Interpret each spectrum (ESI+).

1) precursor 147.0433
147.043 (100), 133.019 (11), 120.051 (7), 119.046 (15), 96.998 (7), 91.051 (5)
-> Composition C9H7O2+; not identified further. This scan alone may not settle the call. tR 1.4 min.

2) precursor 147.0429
147.043 (100, C9H7O2+ precursor), 144.557 (13), 119.049 (25, C8H7O+ (loss of CO))
-> Tentative composition C9H7O2+. This scan alone may not settle the call. Estimated probability 0.89. tR 1.4 min.

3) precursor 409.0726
409.072 (100, C16H18NaO11+ precursor), 351.101 (4), 332.123 (4), 331.076 (3, C15H16NaO7+ (loss of CH2O4)), 324.995 (3), 315.025 (4), 309.096 (4), 304.145 (3), 287.051 (3), 281.102 (5, C14H17O6+), 254.993 (4), 249.000 (4), 234.029 (5), 233.033 (20), 215.020 (7, C8H7O7+), 199.037 (20), 178.057 (5), 177.054 (39, C10H9O3+), 162.009 (4), 149.058 (3, C9H9O2+), 147.044 (4, C9H7O2+), 146.035 (3), 146.019 (3), 145.032 (8), 131.090 (3), 118.034 (3), 117.022 (5), 91.052 (4)
-> Tentative composition C16H18NaO11+. This scan alone may not settle the call. Estimated probability 0.81. tR 1.4 min.
Possible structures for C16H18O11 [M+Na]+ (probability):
  0.15 O-Feruloylgalactaric acid, COc1cc(C=CC(=O)OC(C(=O)O)C(O)C(O)C(O)C(=O)O)ccc1O
  0.85 other

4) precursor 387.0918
178.058 (12), 177.054 (100, C10H9O3+), 149.060 (4), 145.028 (26, C9H5O2+), 117.033 (2)
-> Tentatively O-Feruloylgalactaric acid, COc1cc(C=CC(=O)OC(C(=O)O)C(O)C(O)C(O)C(=O)O)ccc1O (C16H18O11, [M+H]+). Estimated probability 0.50. tR 1.5 min.
Possible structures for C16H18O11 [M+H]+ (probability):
  0.50 O-Feruloylgalactaric acid, COc1cc(C=CC(=O)OC(C(=O)O)C(O)C(O)C(O)C(=O)O)ccc1O
  0.50 other

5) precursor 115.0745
115.074 (100, C6H11O2+ precursor), 113.097 (6), 97.065 (35, C6H9O+ (loss of H2O))
-> Composition C6H11O2+; not identified further. This scan alone may not settle the call. Estimated probability 0.97. tR 1.5 min.

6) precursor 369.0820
353.036 (4), 323.085 (3), 293.070 (4), 292.015 (4), 285.149 (5), 254.090 (5), 248.995 (4), 238.046 (3), 235.008 (3), 231.030 (4), 216.965 (4), 212.111 (4), 194.982 (4), 189.159 (5), 189.126 (4), 187.139 (10), 187.064 (5), 178.056 (9), 178.036 (5), 177.055 (100, C10H9O3+), 177.031 (7), 174.994 (8), 149.057 (10), 146.030 (7), 145.028 (17, C9H5O2+), 143.000 (3), 117.036 (8), 113.026 (4)
-> Ion C16H17O10+, likely [M+H]+ of C16H16O10; structure open. This scan alone may not settle the call. Estimated probability 0.71. tR 1.5 min.

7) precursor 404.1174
260.117 (4), 259.112 (14), 249.065 (3), 239.126 (3), 178.058 (10), 177.055 (100, C10H9O3+ feruloyl acylium), 149.060 (4, C9H9O2+ from *C=Cc1ccc(O)c(OC)c1), 145.050 (10, C6H9O4+), 145.029 (21, C9H5O2+), 128.042 (2), 127.038 (8, C6H7O3+), 117.023 (2), 105.016 (3), 99.078 (2), 97.030 (6)
-> Likely O-Feruloylgalactaric acid, COc1cc(C=CC(=O)OC(C(=O)O)C(O)C(O)C(O)C(=O)O)ccc1O (C16H18O11, [M+NH4]+). Estimated probability 0.77. tR 1.5 min.
Possible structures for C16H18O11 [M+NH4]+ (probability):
  0.77 O-Feruloylgalactaric acid, COc1cc(C=CC(=O)OC(C(=O)O)C(O)C(O)C(O)C(=O)O)ccc1O
  0.23 other

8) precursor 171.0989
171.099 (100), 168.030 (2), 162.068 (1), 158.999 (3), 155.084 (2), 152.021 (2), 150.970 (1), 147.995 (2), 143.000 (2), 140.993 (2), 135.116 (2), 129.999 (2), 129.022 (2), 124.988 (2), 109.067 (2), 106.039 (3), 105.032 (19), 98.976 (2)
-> Tentative composition C7H16NaO3+. This ion alone may not settle the call. tR 1.6 min.

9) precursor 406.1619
406.161 (24, C24H24NO5+ precursor), 331.136 (6), 285.119 (3), 277.122 (4), 260.102 (4), 259.110 (46, C19H15O+), 233.050 (5), 233.021 (7), 232.025 (5, C11H6NO5+), 216.082 (4), 189.041 (5), 183.065 (3), 178.058 (18), 177.053 (100, C10H9O3+), 177.005 (4), 174.089 (3), 163.023 (3), 162.016 (9), 157.082 (5), 146.026 (5), 145.051 (3), 145.027 (24, C9H5O2+), 130.071 (7), 130.052 (4), 117.035 (6), 99.080 (5, C6H11O+), 86.990 (5), 76.025 (4)
-> Tentative composition C24H24NO5+. This scan alone may not settle the call. Estimated probability 0.82. tR 1.6 min.

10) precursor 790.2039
617.071 (2), 480.121 (2), 409.080 (12, C11H21O16+), 406.158 (6), 406.116 (3), 387.094 (6), 259.111 (7, C19H15O+), 233.024 (9), 231.049 (2), 199.038 (3), 178.059 (6), 177.054 (100, C10H9O3+), 145.029 (13, C9H5O2+)
-> Ion C32H40NO22+, likely [2M+NH4]+ of C16H18O11; structure open. This ion alone may not settle the call. Estimated probability 0.89. tR 1.6 min.

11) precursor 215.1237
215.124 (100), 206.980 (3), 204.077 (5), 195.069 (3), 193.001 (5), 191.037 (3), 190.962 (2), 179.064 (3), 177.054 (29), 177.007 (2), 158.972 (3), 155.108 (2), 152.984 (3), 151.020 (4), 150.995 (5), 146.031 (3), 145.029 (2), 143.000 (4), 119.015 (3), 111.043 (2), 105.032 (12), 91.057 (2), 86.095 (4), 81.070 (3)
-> Small ions: 86.095 C5H12N+. Possible markers: 86.095 (leucine or isoleucine immonium). tR 1.7 min.

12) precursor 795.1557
693.964 (5), 605.258 (6), 601.116 (5), 443.055 (8, C19H16NaO11+), 442.538 (5), 417.138 (5), 413.168 (5, C25H26NaO4+), 410.074 (26), 409.072 (100), 408.170 (4), 407.179 (6), 406.163 (20), 325.143 (8, C20H21O4+), 260.118 (5), 260.101 (4), 259.109 (31), 237.026 (4), 233.025 (24, C6H10NaO8+), 199.037 (32), 179.101 (4), 178.056 (20), 177.054 (77, C10H9O3+ feruloyl acylium), 172.022 (4), 171.027 (5), 145.027 (15, C9H5O2+), 144.009 (5), 123.068 (5), 117.032 (5, C8H5O+)
-> Likely O-Feruloylgalactaric acid, COc1cc(C=CC(=O)OC(C(=O)O)C(O)C(O)C(O)C(=O)O)ccc1O (C16H18O11, [2M+Na]+). Likely class: Organooxygen compounds. This ion alone may not settle the call. Estimated probability 0.77. tR 1.7 min.

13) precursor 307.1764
307.176 (100, C15H23N4O3+ precursor), 290.143 (8), 285.005 (9), 274.877 (7), 246.020 (11), 232.093 (9), 208.896 (9), 178.081 (8), 178.058 (30), 177.053 (99), 177.000 (12), 173.971 (7), 146.029 (5), 145.026 (23), 137.020 (8), 131.129 (7, C5H15N4+), 129.977 (10)
-> Ion C15H23N4O3+, likely [M+H]+ of C15H22N4O3; structure open. This scan alone may not settle the call. Estimated probability 0.88. tR 1.7 min.
Possible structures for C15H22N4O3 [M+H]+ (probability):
  0.17 Feruloyl agmatine, COc1cc(C=CC(=O)NCCCCNC(=N)N)ccc1O
  0.83 other

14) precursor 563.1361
560.269 (13), 560.229 (17), 433.111 (43, C21H21O10+), 415.106 (16), 397.110 (15, C18H21O10+), 385.990 (15), 353.099 (20, C20H17O6+), 329.102 (18, C18H17O6+), 325.110 (15), 322.077 (13), 315.085 (22, C17H15O6+), 313.085 (16), 313.059 (14), 297.105 (25), 293.084 (13, C11H17O9+), 291.036 (100, C10H11O10+), 273.116 (31), 247.061 (12, C13H11O5+), 246.030 (17), 245.024 (36), 241.083 (13), 207.064 (23, C11H11O4+), 203.099 (13), 177.053 (75, C10H9O3+), 147.036 (15), 145.023 (19), 113.026 (16), 99.006 (19)
-> Tentative composition C26H27O14+. This scan alone may not settle the call. Estimated probability 0.79. tR 1.8 min.

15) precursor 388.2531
388.250 (29, C16H38NO9+ precursor), 386.717 (7), 386.167 (7), 373.675 (9), 372.230 (10), 371.227 (45, C16H35O9+ (loss of NH3)), 362.186 (9), 338.901 (8), 317.059 (7), 242.104 (11), 208.135 (7), 207.152 (9), 207.068 (30), 179.067 (9), 178.059 (24), 177.105 (9), 177.053 (100, C10H9O3+), 158.126 (8), 145.028 (14, C9H5O2+), 141.133 (11), 139.078 (9), 133.089 (14), 123.081 (7, C8H11O+), 121.061 (7), 113.055 (7), 109.030 (7), 91.061 (8), 89.058 (24)
-> Likely Octaethylene glycol, OCCOCCOCCOCCOCCOCCOCCOCCO (C16H34O9, [M+NH4]+). Likely class: Organooxygen compounds. This scan alone may not settle the call. Estimated probability 0.85. tR 1.8 min.
Possible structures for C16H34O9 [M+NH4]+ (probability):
  0.85 Octaethylene glycol, OCCOCCOCCOCCOCCOCCOCCOCCO
  0.15 other

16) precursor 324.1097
322.209 (4), 321.102 (5), 311.073 (11), 308.172 (7), 262.136 (6), 237.022 (6), 230.048 (6), 219.026 (8, C11H7O5+), 218.117 (5, C13H16NO2+), 218.039 (11), 181.050 (9, C9H9O4+), 178.059 (14), 177.053 (100, C10H9O3+), 177.023 (9), 146.036 (8), 145.028 (25, C9H5O2+), 134.037 (7), 117.031 (21), 91.054 (9, C7H7+), 84.066 (5)
-> Composition C15H18NO7+; not identified further. This scan alone may not settle the call. Estimated probability 0.97. tR 1.9 min.

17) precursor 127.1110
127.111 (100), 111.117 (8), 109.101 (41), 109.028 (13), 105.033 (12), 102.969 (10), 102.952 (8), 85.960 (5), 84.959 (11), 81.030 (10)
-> Tentative composition C8H15O+. tR 1.9 min.

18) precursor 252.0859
252.089 (10), 236.008 (5), 228.035 (4), 221.072 (7), 214.977 (7), 206.081 (100, C11H12NO3+ (loss of CH2O2)), 202.065 (5), 199.056 (5), 194.124 (6), 193.139 (11), 193.051 (4), 189.003 (6), 188.068 (19), 181.129 (5), 181.063 (6), 179.150 (4), 178.013 (4), 177.054 (7, C10H9O3+ (loss of C2H5NO2)), 173.007 (5), 158.995 (15), 132.951 (6), 131.036 (6), 120.080 (14, C8H10N+), 109.103 (7), 105.071 (5), 105.032 (5, C7H5O+), 95.084 (6, C7H11+), 87.043 (6, C4H7O2+)
-> Tentative composition C12H14NO5+. Estimated probability 0.81. tR 2.0 min.

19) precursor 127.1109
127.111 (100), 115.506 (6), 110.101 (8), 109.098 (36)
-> Composition C8H15O+; not identified further. This scan alone may not settle the call. tR 2.0 min.

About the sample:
Sample origin: Citrus sinensis
Mass spectrometer: maXis 4G
Material: leaf
Extract: ethanol (100%)
Data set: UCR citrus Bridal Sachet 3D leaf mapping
Keywords: citrus, orange, HLB, greening, leaf
Repository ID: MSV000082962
